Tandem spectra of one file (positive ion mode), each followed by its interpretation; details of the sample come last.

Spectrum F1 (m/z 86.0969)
[55.0185,16] / [56.0588,16] / [57.0581,25] / [58.0657,278] C3H8N+ / [68.0501,16] / [69.0341,28] / [69.0534,27] / [69.0705,174] C5H9+ / [70.0654,16] C4H8N+ / [83.9526,19] / [86.0968,1000] precursor
Likely formula C5H11N ([M+H]+, ion C5H12N+). It comes off at 9.2 min.

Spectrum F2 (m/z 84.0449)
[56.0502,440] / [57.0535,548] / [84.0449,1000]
Ion formula C4H6NO+; adduct and structure open. Possibly formed in the source. It comes off at 9.2 min.

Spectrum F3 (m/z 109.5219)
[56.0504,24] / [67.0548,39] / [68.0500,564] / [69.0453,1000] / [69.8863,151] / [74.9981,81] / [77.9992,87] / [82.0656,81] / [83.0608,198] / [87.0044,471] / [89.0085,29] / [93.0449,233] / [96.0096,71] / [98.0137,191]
Unassigned. It comes off at 9.2 min.

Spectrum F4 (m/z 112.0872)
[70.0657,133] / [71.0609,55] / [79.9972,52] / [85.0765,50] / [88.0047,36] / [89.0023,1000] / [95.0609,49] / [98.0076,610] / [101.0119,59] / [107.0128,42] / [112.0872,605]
Likely formula C5H9N3 ([M+H]+, ion C5H10N3+). Some main peaks are unassigned, so the spectrum may be mixed. It comes off at 9.2 min.

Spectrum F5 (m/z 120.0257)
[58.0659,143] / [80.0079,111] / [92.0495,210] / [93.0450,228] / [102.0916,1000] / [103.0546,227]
Not annotated. It comes off at 9.3 min.

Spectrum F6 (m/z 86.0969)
[58.0658,212] C3H8N+ / [68.0500,22] / [69.0341,44] / [69.0705,167] C5H9+ / [71.0738,22] / [86.0968,1000] precursor
Likely formula C5H11N ([M+H]+, ion C5H12N+). It comes off at 9.1 min.
Ranked candidates for C5H11N [M+H]+: 0.20 Piperidine, C1CCNCC1; 0.10 3-methylbutan-1-imine, CC(C)CC=N; 0.04 2-methylbutan-1-imine, CCC(C)C=N; 0.66 none of these

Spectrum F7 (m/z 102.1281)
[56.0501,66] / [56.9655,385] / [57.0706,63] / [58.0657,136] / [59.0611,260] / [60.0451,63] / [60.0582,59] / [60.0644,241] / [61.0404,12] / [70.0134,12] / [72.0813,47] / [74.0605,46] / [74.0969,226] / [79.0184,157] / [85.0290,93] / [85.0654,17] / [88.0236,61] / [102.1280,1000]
Best ion formula, uncertain: C6H16N+. It comes off at 9.3 min.

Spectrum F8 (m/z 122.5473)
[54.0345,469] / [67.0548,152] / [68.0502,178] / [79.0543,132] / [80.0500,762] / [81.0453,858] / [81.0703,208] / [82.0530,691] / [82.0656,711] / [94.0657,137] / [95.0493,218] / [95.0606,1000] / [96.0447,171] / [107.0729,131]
Unassigned. It comes off at 9.2 min.

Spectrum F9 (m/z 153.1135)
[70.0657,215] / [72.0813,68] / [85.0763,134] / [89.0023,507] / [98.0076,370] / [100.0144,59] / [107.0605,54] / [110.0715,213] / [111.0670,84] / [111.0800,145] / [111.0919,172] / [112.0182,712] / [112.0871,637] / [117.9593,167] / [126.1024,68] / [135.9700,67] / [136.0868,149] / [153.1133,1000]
Ion formula C7H13N4+; adduct and structure open. It comes off at 9.1 min.

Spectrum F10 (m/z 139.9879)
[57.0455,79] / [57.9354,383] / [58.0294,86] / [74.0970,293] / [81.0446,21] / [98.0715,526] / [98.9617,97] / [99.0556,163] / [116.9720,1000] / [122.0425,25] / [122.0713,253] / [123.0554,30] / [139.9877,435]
Unassigned. It comes off at 9.2 min.

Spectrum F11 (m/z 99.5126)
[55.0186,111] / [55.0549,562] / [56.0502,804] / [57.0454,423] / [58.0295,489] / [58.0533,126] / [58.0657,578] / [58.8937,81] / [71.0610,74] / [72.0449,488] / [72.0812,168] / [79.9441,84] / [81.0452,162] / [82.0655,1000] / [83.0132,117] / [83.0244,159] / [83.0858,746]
No confident match or formula. It comes off at 9.1 min.

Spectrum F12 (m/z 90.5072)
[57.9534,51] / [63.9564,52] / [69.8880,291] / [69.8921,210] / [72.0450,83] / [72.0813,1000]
Unknown. It comes off at 9.2 min.

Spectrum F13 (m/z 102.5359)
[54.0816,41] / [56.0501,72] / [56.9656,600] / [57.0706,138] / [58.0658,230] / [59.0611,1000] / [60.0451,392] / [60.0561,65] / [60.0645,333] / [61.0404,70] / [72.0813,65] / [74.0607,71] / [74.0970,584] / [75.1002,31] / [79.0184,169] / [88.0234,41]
Unassigned. It comes off at 9.3 min.

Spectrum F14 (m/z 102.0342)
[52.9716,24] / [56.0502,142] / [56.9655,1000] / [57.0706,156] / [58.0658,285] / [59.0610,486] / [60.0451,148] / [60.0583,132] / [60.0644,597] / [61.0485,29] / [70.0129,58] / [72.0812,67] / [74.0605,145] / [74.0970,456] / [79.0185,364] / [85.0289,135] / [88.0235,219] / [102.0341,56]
No annotation. It comes off at 9.1 min.

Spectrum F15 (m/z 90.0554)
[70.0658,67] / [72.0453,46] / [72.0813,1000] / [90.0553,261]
Ion formula C3H8NO2+; adduct and structure open. Some main peaks are unassigned, so the spectrum may be mixed. It comes off at 9.3 min.

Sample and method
MS platform: Q Exactive Plus
Material: backyard soil
Method: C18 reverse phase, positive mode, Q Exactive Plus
State: OK
Extract: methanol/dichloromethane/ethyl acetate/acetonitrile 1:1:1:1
Setting: city: McLoud
Data set: Universtiy of Oklahoma USA soils 2019
Tags: soil, citizen science
